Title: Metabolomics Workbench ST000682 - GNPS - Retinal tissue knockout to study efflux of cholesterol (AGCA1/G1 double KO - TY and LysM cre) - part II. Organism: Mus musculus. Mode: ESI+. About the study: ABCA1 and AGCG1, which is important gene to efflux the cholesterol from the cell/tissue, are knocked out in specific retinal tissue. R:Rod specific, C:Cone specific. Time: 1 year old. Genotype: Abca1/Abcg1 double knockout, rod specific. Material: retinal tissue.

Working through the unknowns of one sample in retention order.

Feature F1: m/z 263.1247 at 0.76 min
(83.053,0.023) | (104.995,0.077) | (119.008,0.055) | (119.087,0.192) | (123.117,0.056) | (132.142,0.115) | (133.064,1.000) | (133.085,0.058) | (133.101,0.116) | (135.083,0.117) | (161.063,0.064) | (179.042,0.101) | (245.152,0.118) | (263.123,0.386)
Low-mass fragments fit 133.101 C10H13+, 123.117 C9H15+.

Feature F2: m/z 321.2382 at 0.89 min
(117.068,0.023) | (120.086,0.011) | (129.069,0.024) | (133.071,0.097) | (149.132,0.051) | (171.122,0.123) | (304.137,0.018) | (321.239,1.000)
Unknown.

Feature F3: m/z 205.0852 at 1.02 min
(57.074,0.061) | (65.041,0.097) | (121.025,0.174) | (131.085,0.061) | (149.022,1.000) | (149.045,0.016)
Tentatively Monobutyl phthalate, CCCCOC(=O)c1ccccc1C(=O)O (C12H14O4, [M+H-H2O]+). Class: Benzene and substituted derivatives.
Ranked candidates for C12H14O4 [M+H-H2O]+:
  Monobutyl phthalate, CCCCOC(=O)c1ccccc1C(=O)O (0.55)
  other (0.45)
Fragment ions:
  m/z 131.085 C10H11+ (loss of C2H2O3)
  m/z 149.022 C8H5O3+ (loss of C4H8)

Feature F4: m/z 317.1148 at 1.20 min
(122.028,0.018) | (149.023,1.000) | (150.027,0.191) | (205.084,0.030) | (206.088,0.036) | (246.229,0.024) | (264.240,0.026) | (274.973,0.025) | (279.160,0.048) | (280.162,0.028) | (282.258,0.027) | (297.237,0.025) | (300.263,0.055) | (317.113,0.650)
[M+K]+ of C16H22O4; probably Dibutyl phthalate, CCCCOC(=O)c1ccccc1C(=O)OCCCC or a near isomer. Class: Benzene and substituted derivatives. This scan alone may not settle the call.
Ranked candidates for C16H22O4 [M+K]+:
  Dibutyl phthalate, CCCCOC(=O)c1ccccc1C(=O)OCCCC (0.77)
  Diisobutyl phthalate, CC(C)COC(=O)c1ccccc1C(=O)OCC(C)C (0.05)
  other (0.18)
Fragment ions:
  m/z 149.023 C8H5O3+
  m/z 317.113 C16H22KO4+ (precursor)

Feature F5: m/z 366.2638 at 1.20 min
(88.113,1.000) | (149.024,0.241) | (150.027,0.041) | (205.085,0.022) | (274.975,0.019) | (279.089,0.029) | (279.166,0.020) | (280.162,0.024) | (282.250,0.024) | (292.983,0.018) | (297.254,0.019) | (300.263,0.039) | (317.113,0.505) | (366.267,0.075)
Best ion formula, uncertain: C21H36NO4+. This scan alone may not settle the call.
Fragment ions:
  m/z 88.113 C5H14N+
  m/z 149.024 C8H5O3+
  m/z 366.267 C21H36NO4+ (precursor)

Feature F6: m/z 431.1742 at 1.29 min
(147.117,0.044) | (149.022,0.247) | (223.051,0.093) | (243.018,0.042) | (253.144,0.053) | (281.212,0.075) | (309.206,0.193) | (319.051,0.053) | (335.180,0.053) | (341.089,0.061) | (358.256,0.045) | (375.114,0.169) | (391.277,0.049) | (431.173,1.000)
Low-mass fragments fit 147.117 C11H15+. Tentative formulas, best first: C21H27N4O4S+ 0.27.

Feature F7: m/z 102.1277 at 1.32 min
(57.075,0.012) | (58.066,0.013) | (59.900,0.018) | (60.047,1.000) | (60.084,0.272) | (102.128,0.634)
Best ion formula, uncertain: C6H16N+. Much of the strong signal is not assigned to this ion.

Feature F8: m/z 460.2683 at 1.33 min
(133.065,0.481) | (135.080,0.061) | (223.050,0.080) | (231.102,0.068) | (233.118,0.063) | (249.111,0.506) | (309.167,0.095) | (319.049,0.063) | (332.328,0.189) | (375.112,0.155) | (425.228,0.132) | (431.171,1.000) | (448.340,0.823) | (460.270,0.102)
C26H38NO6+; most likely C26H34O6 as [M+NH4]+. No structure assigned. Much of the strong signal is not assigned to this ion.

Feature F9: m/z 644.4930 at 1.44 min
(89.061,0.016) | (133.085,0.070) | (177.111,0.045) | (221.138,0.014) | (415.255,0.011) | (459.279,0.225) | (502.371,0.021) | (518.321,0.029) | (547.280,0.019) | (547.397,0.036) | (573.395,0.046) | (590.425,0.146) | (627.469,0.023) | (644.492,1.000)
C32H70NO11+; most likely C32H66O11 as [M+NH4]+. No structure assigned. Class: Organooxygen compounds.
Ranked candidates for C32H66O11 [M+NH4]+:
  CCCCCCCCCCCCOCCOCCOCCOCCOCCOCCOCCOCCOCCOCCO (0.35)
  CCCCCCCCCCC(C)OCCOCCOCCOCCOCCOCCOCCOCCOCCOCCO (in silico) (0.03)
  other (0.62)
Fragment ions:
  m/z 89.061 C4H9O2+
  m/z 133.085 C6H13O3+
  m/z 177.111 C8H17O4+
  m/z 221.138 C10H21O5+
  m/z 415.255 C18H39O10+
  m/z 459.279 C20H43O11+
  m/z 627.469 C32H67O11+ (loss of NH3)
  m/z 644.492 C32H70NO11+ (precursor)

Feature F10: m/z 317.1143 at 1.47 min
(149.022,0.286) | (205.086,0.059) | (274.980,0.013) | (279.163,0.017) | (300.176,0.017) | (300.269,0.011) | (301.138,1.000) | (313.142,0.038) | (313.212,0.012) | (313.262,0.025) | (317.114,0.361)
Best ion formula, uncertain: C16H22KO4+. This scan alone may not settle the call. Much of the strong signal is not assigned to this ion.

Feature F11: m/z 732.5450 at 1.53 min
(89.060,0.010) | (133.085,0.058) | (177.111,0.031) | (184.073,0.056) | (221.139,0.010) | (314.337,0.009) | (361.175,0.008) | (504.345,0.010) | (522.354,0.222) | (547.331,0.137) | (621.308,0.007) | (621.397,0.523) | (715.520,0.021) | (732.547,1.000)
Best ion formula, uncertain: C36H78NO13+. This scan alone may not settle the call.

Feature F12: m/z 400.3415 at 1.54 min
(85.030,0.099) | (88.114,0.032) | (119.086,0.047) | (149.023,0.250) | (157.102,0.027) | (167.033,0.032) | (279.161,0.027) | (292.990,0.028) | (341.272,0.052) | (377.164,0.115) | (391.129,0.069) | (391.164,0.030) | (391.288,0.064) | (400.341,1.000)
Best ion formula, uncertain: C23H46NO4+.

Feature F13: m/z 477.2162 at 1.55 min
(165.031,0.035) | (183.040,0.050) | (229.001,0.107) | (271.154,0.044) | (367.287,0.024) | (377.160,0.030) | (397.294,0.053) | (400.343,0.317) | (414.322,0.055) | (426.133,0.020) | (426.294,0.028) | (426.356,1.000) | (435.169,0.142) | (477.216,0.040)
Best ion formula, uncertain: C22H39O7P2+. This scan alone may not settle the call. Much of the strong signal is not assigned to this ion.

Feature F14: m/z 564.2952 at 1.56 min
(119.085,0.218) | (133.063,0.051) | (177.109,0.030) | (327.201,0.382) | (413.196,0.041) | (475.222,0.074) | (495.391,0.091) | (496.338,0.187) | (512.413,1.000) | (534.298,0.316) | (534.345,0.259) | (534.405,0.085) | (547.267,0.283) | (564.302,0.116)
Precursor loses NH3 to 547.267. Low-mass fragments fit 119.085 C9H11+.

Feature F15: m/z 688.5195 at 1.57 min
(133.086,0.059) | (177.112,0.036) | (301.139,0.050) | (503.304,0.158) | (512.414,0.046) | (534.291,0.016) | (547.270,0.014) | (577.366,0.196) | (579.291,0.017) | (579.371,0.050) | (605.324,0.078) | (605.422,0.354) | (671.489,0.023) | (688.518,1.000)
C34H74NO12+; most likely C34H70O12 as [M+NH4]+. No structure assigned.

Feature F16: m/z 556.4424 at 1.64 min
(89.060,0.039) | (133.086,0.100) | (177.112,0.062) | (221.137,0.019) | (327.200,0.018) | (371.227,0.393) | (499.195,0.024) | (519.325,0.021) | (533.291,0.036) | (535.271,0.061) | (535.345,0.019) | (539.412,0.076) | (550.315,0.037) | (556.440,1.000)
Best ion formula, uncertain: C28H62NO9+. This spectrum alone may not be enough to confirm it.
Ranked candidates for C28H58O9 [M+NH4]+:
  Octaethylene glycol monododecyl ether, CCCCCCCCCCCCOCCOCCOCCOCCOCCOCCOCCOCCO (0.39)
  other (0.61)
Fragment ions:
  m/z 89.060 C4H9O2+
  m/z 133.086 C6H13O3+
  m/z 177.112 C8H17O4+
  m/z 221.137 C10H21O5+
  m/z 327.200 C14H31O8+
  m/z 371.227 C16H35O9+
  m/z 556.440 C28H62NO9+ (precursor)

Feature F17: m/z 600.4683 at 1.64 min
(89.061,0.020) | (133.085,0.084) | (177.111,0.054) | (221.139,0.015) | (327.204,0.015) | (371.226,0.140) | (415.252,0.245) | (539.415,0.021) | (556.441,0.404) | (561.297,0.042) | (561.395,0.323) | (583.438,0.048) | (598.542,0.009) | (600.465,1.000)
The ion is C30H66NO10+.

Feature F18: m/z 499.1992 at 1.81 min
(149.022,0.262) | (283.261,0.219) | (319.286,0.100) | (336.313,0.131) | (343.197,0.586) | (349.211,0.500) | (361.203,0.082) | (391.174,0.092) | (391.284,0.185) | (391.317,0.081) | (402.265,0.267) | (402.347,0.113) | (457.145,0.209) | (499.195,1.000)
Best ion formula, uncertain: C22H38NaO7P2+. This ion alone may not settle the call.

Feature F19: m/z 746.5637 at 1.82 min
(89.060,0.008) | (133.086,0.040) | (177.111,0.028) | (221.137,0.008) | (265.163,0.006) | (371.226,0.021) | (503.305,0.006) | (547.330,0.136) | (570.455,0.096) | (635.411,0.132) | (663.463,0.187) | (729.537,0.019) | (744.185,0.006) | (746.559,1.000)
Best ion formula, uncertain: C37H80NO13+. This scan alone may not settle the call.

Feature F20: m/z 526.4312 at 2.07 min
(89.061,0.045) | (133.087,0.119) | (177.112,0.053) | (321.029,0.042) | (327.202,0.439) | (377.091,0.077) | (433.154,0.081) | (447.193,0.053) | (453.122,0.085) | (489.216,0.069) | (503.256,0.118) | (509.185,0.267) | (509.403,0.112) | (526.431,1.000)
The ion is C27H60NO8+. This scan alone may not settle the call.

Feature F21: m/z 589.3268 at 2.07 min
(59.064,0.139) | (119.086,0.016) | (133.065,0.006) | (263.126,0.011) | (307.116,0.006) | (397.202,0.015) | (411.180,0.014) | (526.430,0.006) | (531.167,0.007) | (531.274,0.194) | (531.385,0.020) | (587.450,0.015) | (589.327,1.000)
Best ion formula, uncertain: C35H45N2O6+. This ion alone may not settle the call.
Fragment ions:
  m/z 119.086 C9H11+
  m/z 397.202 C24H29O5+
  m/z 411.180 C24H27O6+
  m/z 531.274 C33H39O6+ (loss of C2H6N2)
  m/z 589.327 C35H45N2O6+ (precursor)

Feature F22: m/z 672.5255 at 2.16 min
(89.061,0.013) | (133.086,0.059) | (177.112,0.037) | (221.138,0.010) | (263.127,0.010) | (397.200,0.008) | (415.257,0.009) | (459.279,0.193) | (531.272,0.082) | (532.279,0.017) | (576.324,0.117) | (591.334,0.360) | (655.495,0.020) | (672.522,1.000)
Best ion formula, uncertain: C34H74NO11+.

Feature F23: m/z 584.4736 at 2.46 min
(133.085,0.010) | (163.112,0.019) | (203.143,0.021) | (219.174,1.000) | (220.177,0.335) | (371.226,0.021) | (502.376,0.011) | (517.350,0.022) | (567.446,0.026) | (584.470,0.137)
C30H66NO9+; most likely C30H62O9 as [M+NH4]+. No structure assigned. This scan alone may not settle the call.
Ranked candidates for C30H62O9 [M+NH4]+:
  CCCCCCCCCCCCCCOCCOCCOCCOCCOCCOCCOCCOCCO (0.31)
  CCCCCCCCCCCCC(C)OCCOCCOCCOCCOCCOCCOCCOCCO (in silico) (0.03)
  other (0.66)
Fragment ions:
  m/z 219.174 C15H23O+
  m/z 584.470 C30H66NO9+ (precursor)

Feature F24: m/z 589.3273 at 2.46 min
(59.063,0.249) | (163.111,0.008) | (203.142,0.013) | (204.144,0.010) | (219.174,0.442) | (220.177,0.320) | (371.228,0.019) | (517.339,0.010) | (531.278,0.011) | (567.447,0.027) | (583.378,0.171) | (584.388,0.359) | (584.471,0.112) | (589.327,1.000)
Best ion formula, uncertain: C35H45N2O6+. This ion alone may not settle the call.

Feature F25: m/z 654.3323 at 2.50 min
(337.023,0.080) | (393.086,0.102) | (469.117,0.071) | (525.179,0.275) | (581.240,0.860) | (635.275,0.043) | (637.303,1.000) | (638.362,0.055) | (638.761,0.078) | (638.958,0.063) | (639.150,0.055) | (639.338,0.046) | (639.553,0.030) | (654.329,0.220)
Tentatively CC(C)(C)c1ccc(OP2(=O)OCC3(CO2)COP(=O)(Oc2ccc(C(C)(C)C)cc2C(C)(C)C)OC3)c(C(C)(C)C)c1 (C33H50O8P2, [M+NH4]+).
Ranked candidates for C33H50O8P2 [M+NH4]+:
  CC(C)(C)c1ccc(OP2(=O)OCC3(CO2)COP(=O)(Oc2ccc(C(C)(C)C)cc2C(C)(C)C)OC3)c(C(C)(C)C)c1 (0.63)
  other (0.37)
Fragment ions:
  m/z 337.023 C11H15O8P2+
  m/z 393.086 C15H23O8P2+
  m/z 469.117 C21H27O8P2+
  m/z 525.179 C25H35O8P2+
  m/z 581.240 C29H43O8P2+ (loss of C4H11N)
  m/z 637.303 C33H51O8P2+ (loss of NH3)
  m/z 654.329 C33H54NO8P2+ (precursor)

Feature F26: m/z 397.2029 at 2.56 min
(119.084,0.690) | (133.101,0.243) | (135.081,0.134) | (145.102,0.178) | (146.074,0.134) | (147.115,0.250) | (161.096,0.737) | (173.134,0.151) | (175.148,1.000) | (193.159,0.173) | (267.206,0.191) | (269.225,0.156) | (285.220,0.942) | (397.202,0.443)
Low-mass fragments fit 145.102 C11H13+, 135.081 C9H11O+, 133.101 C10H13+.

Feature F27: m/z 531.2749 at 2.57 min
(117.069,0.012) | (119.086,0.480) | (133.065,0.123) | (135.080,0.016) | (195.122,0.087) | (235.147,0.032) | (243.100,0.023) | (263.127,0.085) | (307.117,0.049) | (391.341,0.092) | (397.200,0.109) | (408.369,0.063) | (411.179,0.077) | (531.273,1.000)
Low-mass fragments fit 119.086 C9H11+. Tentative formulas, best first: C33H39O6+ 0.39.

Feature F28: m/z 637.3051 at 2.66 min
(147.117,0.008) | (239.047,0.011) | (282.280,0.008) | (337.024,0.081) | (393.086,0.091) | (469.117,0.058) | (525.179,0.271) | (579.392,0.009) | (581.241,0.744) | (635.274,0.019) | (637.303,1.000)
Best ion formula, uncertain: C33H51O8P2+. This ion alone may not settle the call.
Fragment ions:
  m/z 337.024 C11H15O8P2+
  m/z 393.086 C15H23O8P2+
  m/z 469.117 C21H27O8P2+
  m/z 525.179 C25H35O8P2+
  m/z 581.241 C29H43O8P2+ (loss of C4H8)
  m/z 637.303 C33H51O8P2+ (precursor)

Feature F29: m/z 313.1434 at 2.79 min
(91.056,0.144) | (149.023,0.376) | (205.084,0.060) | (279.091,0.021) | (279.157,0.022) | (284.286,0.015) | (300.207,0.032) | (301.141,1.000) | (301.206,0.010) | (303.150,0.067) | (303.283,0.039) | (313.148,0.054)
Best ion formula, uncertain: C19H21O4+. This scan alone may not settle the call.
